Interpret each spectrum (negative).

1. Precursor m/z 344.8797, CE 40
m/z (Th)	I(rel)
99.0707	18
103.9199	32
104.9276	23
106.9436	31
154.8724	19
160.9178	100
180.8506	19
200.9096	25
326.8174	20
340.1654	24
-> Likely inorganic or metal-containing ion. Observed at 280 s.

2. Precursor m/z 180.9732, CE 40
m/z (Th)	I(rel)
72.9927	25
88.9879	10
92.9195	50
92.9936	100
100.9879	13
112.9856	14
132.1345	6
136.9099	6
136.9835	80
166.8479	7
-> Likely inorganic or metal-containing ion. Observed at 278 s.

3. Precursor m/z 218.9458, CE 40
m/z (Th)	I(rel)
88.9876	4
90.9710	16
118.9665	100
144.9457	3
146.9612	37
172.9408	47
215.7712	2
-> Likely inorganic or metal-containing ion. Observed at 275 s.

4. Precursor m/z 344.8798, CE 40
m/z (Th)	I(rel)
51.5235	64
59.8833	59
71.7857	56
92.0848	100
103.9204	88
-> Likely inorganic or metal-containing ion. A better scan would help confirm this. Observed at 257 s.

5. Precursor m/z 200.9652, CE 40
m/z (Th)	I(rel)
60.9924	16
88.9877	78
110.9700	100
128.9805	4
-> Likely inorganic or metal-containing ion. Observed at 277 s.

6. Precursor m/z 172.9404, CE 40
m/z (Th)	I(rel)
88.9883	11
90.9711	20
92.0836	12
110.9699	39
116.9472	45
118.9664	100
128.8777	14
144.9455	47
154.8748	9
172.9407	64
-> Likely inorganic or metal-containing ion. Observed at 256 s.

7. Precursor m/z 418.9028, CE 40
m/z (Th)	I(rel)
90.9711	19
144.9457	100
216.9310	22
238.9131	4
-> Likely inorganic or metal-containing ion. Observed at 273 s.

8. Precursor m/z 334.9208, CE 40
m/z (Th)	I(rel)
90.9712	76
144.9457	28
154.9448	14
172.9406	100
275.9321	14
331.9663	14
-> Likely inorganic or metal-containing ion. Observed at 271 s.

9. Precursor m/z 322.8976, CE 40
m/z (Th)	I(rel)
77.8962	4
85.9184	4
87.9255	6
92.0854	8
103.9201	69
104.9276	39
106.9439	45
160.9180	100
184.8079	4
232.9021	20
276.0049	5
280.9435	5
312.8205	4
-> Likely inorganic or metal-containing ion. Observed at 274 s.

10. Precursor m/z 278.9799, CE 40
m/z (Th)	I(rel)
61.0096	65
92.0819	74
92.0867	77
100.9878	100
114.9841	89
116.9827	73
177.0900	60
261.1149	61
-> Likely inorganic or metal-containing ion. Observed at 259 s.

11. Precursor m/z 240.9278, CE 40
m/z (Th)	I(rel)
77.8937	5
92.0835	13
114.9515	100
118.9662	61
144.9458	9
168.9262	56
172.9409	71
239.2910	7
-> Likely inorganic or metal-containing ion. Observed at 275 s.

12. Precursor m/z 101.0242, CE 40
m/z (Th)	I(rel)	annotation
72.9927	100	C2HO3- loss of C2H4
73.0290	6	C3H5O2- loss of CO
73.9958	8
101.0240	3	C4H5O3- precursor
-> Tentative composition C4H5O3-. The spectrum may be mixed. Observed at 274 s.

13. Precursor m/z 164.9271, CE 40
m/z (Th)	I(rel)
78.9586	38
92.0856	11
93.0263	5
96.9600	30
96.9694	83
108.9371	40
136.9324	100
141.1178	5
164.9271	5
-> Likely inorganic or metal-containing ion. Observed at 259 s.

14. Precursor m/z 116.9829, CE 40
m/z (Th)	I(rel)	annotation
52.1779	8
60.9924	71	CHO3- loss of C2O2
71.2203	7
72.1907	8
92.0844	15
116.9828	100	C3HO5- precursor
-> Likely formula C3H2O5 ([M-H]-, ion C3HO5-). Class: Carboxylic acids and derivatives. Observed at 275 s.
Chance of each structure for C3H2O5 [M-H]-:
carboxy 2-oxoacetate, O=CC(=O)OC(=O)O, p=15%
O=C1OC(=O)C(O)O1 (in silico), p=14%
3,3-dihydroxyoxetane-2,4-dione, O=C1OC(=O)C1(O)O, p=4%
other, p=67%

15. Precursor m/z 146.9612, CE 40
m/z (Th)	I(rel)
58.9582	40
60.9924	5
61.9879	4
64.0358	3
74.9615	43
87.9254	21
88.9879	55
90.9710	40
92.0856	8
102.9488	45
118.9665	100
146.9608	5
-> Likely inorganic or metal-containing ion. The spectrum may be mixed. Observed at 277 s.

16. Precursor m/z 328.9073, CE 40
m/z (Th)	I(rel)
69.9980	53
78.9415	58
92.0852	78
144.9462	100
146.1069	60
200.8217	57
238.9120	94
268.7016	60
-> Likely inorganic or metal-containing ion. Observed at 277 s.

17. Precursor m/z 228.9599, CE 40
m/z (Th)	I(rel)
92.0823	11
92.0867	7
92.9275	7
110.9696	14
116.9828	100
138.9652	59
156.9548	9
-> Likely inorganic or metal-containing ion. Observed at 272 s.

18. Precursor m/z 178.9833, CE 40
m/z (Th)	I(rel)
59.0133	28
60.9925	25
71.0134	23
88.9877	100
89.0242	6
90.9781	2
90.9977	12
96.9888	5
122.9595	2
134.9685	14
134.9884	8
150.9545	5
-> The ion at 88.9877 would be the monomer if this is a proton-bound dimer. The spectrum may be mixed. Observed at 272 s.

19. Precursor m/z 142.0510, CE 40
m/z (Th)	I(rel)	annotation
78.9587	32
92.0849	13
96.9691	25
115.0404	100	C5H7O3- loss of HCN
138.1694	13
-> Likely formula C6H9NO3 ([M-H]-, ion C6H8NO3-). Observed at 258 s.

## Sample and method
Source: Canis lupus familiaris
Instrument: Thermo Q Exactive Orbitrap
This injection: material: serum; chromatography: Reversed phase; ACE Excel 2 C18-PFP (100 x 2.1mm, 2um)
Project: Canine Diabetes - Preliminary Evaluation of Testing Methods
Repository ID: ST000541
